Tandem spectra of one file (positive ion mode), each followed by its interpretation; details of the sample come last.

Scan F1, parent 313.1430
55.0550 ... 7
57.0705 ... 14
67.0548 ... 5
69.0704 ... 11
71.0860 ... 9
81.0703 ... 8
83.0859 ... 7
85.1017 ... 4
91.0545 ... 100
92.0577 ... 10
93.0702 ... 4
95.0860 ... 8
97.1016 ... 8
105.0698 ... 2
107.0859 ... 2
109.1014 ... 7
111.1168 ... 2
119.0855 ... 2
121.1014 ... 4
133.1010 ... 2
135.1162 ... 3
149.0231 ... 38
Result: [M+H]+ of C19H20O4; probably Benzyl butyl phthalate, CCCCOC(=O)c1ccccc1C(=O)OCc1ccccc1 or a near isomer. Likely class: Benzene and substituted derivatives. (p = 0.90). Eluted at 0.1 min.
Peaks:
55.0550: C4H7+
57.0705: C4H9+
67.0548: C5H7+
69.0704: C5H9+
71.0860: C5H11+
81.0703: C6H9+
83.0859: C6H11+
85.1017: C6H13+
91.0545: C7H7+
95.0860: C7H11+
97.1016: C7H13+
109.1014: C8H13+
149.0231: C8H5O3+ (C11H16O lost)
Structure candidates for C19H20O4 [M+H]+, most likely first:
Benzyl butyl phthalate, CCCCOC(=O)c1ccccc1C(=O)OCc1ccccc1, p=44%
not listed, p=56%

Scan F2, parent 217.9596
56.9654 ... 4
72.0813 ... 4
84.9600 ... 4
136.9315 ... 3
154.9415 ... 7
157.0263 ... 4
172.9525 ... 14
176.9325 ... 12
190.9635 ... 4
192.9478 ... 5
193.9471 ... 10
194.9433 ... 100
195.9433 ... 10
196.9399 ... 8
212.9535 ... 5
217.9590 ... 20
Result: Reads as inorganic or metal-containing ion. (p = 0.80). Eluted at 0.3 min.

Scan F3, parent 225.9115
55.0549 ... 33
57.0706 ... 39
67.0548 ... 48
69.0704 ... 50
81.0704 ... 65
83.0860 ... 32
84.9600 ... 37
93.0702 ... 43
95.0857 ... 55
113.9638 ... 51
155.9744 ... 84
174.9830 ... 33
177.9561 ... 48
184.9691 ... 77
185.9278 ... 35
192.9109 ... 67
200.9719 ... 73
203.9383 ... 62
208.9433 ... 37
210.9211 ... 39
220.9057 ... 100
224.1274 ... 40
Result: Unassigned. Eluted at 0.3 min.

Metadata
MS platform: Q Exactive Plus
Sample: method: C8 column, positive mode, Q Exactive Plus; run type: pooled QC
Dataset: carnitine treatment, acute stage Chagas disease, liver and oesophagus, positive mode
